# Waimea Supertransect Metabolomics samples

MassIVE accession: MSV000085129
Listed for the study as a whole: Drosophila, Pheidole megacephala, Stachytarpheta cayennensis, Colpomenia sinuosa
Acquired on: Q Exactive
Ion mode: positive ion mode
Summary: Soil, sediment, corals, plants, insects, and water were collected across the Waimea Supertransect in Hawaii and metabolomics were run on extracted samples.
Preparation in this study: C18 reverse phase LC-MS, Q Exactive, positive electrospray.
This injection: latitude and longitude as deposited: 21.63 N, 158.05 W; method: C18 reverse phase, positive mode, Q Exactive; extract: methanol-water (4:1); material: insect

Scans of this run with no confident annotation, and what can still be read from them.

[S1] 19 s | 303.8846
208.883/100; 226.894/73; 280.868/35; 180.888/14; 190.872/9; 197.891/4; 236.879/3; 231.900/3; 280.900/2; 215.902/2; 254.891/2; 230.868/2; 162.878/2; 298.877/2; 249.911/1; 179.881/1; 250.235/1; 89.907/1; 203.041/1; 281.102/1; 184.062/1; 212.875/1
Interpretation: Reads as inorganic or metal-containing ion.

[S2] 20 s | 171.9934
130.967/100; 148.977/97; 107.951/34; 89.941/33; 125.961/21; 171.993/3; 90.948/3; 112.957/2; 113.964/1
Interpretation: Reads as inorganic or metal-containing ion.

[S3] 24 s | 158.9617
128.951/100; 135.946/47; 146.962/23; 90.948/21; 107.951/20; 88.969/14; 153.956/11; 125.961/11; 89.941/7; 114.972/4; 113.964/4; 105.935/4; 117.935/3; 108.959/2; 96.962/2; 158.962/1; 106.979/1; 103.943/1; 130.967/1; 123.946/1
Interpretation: Reads as inorganic or metal-containing ion.

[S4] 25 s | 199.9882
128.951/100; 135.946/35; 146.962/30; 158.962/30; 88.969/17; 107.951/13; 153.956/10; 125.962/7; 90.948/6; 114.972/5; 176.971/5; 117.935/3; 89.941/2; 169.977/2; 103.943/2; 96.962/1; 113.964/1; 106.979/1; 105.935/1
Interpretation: Reads as inorganic or metal-containing ion.

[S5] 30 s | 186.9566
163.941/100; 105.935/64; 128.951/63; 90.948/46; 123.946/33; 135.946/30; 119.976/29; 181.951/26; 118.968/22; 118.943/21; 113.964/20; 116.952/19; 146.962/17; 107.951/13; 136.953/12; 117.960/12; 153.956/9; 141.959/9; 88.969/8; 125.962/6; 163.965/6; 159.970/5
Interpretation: Reads as inorganic or metal-containing ion.

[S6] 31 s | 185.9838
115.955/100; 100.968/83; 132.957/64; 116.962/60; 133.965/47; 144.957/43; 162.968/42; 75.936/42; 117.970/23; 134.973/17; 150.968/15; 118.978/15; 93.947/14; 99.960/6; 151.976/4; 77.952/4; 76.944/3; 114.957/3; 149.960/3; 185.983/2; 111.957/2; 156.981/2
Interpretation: Reads as inorganic or metal-containing ion.

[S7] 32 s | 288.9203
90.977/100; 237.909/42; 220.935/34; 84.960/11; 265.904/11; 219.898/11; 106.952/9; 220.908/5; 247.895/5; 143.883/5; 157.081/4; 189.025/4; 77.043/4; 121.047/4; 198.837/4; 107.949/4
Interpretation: Reads as inorganic or metal-containing ion.

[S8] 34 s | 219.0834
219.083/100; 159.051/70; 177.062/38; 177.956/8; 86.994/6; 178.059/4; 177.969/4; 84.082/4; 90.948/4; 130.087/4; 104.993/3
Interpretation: No confident match or formula.

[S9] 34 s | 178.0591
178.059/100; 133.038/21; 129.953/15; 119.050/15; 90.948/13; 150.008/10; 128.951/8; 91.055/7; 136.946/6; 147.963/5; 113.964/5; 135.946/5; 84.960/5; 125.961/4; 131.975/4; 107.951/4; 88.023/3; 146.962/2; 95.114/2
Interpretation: [M+Na]+ of C6H9N3O2, probably histidine, NC(Cc1c[nH]cn1)C(=O)O.

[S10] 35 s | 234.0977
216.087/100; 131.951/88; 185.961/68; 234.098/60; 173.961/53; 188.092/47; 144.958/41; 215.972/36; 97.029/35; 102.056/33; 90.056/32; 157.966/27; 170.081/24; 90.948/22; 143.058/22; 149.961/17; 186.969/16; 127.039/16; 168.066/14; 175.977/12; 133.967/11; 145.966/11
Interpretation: Tentative composition C9H16NO6+. Some main peaks are unassigned, so the spectrum may be mixed.

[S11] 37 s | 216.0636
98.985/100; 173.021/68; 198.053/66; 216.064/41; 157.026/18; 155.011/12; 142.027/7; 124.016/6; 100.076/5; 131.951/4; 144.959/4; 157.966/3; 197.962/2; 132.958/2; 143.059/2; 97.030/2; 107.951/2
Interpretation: [M+H]+ of C5H14NO6P, probably glycerol-3-phosphoethanolamine, NCCOP(=O)(O)OCC(O)CO.
Chance of each structure for C5H14NO6P [M+H]+: glycerol-3-phosphoethanolamine, NCCOP(=O)(O)OCC(O)CO (0.90) | other (0.10)
Peak formulas, by exact mass: 98.985 H4O4P+ (loss of C5H11NO2) | 100.076 C5H10NO+ (loss of H5O5P) | 124.016 C2H7NO3P+ (loss of C3H8O3) | 142.027 C2H9NO4P+ (loss of C3H6O2) | 155.011 C3H8O5P+ (loss of C2H7NO) | 157.026 C3H10O5P+ (loss of C2H5NO) | 173.021 C3H10O6P+ (loss of C2H5N) | 198.053 C5H13NO5P+ (loss of H2O) | 216.064 C5H15NO6P+ (precursor)

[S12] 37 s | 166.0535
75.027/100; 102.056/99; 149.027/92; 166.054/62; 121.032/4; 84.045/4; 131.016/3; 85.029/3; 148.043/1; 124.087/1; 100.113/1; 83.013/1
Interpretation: [M+H]+ of C5H11NO3S, probably Methionine sulfoxide, C[S+]([O-])CCC(N)C(=O)O. Likely class: Carboxylic acids and derivatives.
Chance of each structure for C5H11NO3S [M+H]+: Methionine sulfoxide, C[S+]([O-])CCC(N)C(=O)O (0.87) | other (0.13)
Peak formulas, by exact mass: 75.027 C3H7S+ (loss of C2H5NO3) | 84.045 C4H6NO+ (loss of CH6O2S) | 102.056 C4H8NO2+ from *CCC(N)C(=O)O | 121.032 C4H9O2S+ (loss of CH3NO) | 149.027 C5H9O3S+ (loss of NH3) | 166.054 C5H12NO3S+ (precursor)

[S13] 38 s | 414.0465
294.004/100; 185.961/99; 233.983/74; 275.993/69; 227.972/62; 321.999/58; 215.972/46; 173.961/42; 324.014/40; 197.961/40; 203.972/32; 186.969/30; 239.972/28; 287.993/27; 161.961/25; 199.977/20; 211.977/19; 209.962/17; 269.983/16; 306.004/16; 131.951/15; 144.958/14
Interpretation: Reads as inorganic or metal-containing ion.

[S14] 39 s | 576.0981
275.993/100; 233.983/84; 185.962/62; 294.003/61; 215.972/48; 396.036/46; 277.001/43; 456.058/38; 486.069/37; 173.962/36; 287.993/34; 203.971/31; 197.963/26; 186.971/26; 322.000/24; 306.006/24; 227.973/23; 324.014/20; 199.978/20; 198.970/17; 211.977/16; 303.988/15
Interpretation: Neutral losses: C6H12O6 to 396.036.

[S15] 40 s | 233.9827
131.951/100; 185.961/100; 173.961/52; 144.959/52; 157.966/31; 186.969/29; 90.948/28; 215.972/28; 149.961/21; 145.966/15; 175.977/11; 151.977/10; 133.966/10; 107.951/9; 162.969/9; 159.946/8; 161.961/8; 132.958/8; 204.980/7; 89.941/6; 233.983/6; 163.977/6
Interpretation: Reads as inorganic or metal-containing ion.
